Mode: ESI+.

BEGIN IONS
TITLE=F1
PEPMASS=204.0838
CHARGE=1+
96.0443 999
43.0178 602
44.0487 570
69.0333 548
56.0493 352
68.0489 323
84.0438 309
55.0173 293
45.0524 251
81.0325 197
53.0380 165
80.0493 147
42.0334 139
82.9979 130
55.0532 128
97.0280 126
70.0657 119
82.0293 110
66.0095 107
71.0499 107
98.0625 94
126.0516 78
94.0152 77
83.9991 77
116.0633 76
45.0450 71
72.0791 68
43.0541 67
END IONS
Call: Fragments with one fitting formula: 80.0493 C5H6N+, 68.0489 C4H6N+, 55.0532 C4H7+, 53.0380 C4H5+, 44.0487 C2H6N+, 43.0541 C3H7+, 42.0334 C2H4N+. Tentative formulas, best first: C6H15NNaO5+ 0.14. tR 94 s.

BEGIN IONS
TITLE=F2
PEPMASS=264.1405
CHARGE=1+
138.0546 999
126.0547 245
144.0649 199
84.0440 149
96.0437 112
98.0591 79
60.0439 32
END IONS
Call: Fragments with one fitting formula: 84.0440 C4H6NO+. tR 94 s.

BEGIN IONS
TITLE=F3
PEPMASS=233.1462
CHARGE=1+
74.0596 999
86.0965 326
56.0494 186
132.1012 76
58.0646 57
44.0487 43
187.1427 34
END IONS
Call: No confident match or formula. tR 95 s.

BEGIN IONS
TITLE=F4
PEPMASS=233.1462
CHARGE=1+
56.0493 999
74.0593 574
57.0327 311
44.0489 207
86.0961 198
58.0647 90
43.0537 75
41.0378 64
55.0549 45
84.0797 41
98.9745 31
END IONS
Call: Not annotated. tR 95 s.

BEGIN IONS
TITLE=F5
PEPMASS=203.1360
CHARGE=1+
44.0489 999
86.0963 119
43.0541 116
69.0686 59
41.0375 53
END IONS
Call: No annotation. tR 95 s.

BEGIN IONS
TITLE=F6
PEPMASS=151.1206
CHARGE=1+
43.0541 999 C3H7+
81.0450 436 C4H5N2+ loss of C5H10
151.1216 331 C9H15N2+ precursor
136.0995 155 C8H12N2+•
68.9818 72
41.0381 65 C3H5+
66.0183 64
71.0851 63 C5H11+ loss of C4H4N2
95.0737 47
94.0650 47 C6H8N+ loss of C3H7N
END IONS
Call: Ion C9H15N2+, likely [M+H]+ of C9H14N2; structure open. tR 97 s.

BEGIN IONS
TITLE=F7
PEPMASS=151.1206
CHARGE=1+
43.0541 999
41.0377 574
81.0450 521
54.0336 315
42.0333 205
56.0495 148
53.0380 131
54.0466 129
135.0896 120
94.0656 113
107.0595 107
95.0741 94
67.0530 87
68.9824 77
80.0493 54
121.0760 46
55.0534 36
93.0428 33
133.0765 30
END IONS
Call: Fragments with one fitting formula: 107.0595 C6H7N2+, 56.0495 C3H6N+, 53.0380 C4H5+, 43.0541 C3H7+, 42.0333 C2H4N+, 41.0377 C3H5+. tR 97 s.

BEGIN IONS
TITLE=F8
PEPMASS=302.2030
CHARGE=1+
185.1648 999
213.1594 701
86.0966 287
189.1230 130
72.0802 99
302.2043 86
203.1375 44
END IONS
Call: Fragments with one fitting formula: 86.0966 C5H12N+, 72.0802 C4H10N+. Commonly read as 86.0966 (leucine or isoleucine immonium), though other structures fit. tR 98 s.

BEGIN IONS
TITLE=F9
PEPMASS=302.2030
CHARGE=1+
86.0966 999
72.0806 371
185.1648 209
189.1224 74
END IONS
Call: Fragments with one fitting formula: 86.0966 C5H12N+, 72.0806 C4H10N+. Commonly read as 86.0966 (leucine or isoleucine immonium), though other structures fit. tR 98 s.

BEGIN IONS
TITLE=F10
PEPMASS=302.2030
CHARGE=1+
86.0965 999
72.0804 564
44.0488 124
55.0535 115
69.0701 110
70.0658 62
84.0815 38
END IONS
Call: Fragments with one fitting formula: 86.0965 C5H12N+, 72.0804 C4H10N+, 70.0658 C4H8N+, 69.0701 C5H9+, 55.0535 C4H7+, 44.0488 C2H6N+. Commonly read as 86.0965 (leucine or isoleucine immonium), though other structures fit. tR 98 s.

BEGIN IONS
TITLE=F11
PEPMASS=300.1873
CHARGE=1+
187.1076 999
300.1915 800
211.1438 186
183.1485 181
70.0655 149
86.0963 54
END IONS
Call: Fragments with one fitting formula: 86.0963 C5H12N+, 70.0655 C4H8N+. tR 98 s.

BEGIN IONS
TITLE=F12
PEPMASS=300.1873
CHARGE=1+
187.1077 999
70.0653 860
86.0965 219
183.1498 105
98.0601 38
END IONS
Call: Fragments with one fitting formula: 86.0965 C5H12N+, 70.0653 C4H8N+. Commonly read as 86.0965 (leucine or isoleucine immonium), 70.0653 (proline immonium), though other structures fit. tR 98 s.

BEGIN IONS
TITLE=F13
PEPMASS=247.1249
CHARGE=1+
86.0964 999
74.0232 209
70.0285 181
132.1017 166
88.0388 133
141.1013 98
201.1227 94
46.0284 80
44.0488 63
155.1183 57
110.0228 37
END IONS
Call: Fragments with one fitting formula: 86.0964 C5H12N+, 44.0488 C2H6N+. Commonly read as 86.0964 (leucine or isoleucine immonium), though other structures fit. Tentative formulas, best first: C14H19N2S+ 0.09. tR 99 s.

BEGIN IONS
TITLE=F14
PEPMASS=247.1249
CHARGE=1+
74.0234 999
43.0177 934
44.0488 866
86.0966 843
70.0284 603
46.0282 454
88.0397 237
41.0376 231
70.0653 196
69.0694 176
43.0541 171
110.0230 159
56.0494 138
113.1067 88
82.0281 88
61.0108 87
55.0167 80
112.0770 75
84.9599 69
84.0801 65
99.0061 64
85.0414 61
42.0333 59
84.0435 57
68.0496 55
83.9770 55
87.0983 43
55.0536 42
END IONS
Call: Fragments with one fitting formula: 86.0966 C5H12N+, 84.0801 C5H10N+, 70.0653 C4H8N+, 69.0694 C5H9+, 68.0496 C4H6N+, 56.0494 C3H6N+, 44.0488 C2H6N+, 43.0541 C3H7+, 43.0177 C2H3O+, 42.0333 C2H4N+, 41.0376 C3H5+. Commonly read as 86.0966 (leucine or isoleucine immonium), 70.0653 (proline immonium), though other structures fit. tR 99 s.

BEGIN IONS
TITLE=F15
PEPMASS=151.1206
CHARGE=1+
151.1223 999 C9H15N2+ precursor
43.0541 222 C3H7+
81.0446 216 C4H5N2+ loss of C5H10
71.0852 104 C5H11+ loss of C4H4N2
110.0089 59
68.9819 20
41.0377 19 C3H5+
136.0998 13
130.0832 10
116.9864 9
98.9719 7
73.0271 7
END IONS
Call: Ion C9H15N2+, likely [M+H]+ of C9H14N2; structure open. tR 100 s.

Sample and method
Organism or sample type: Penicillium atrosanguineum
MS platform: 6545 Q-TOF LC/MS
Preparation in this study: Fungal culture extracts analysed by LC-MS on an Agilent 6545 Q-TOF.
Study design: Penicillium atrosanguineum was grown on various growth media and carbon sources to find what triggers production of the radical phoenicin. Extracts were analysed by LC-MS and molecular networking.
Data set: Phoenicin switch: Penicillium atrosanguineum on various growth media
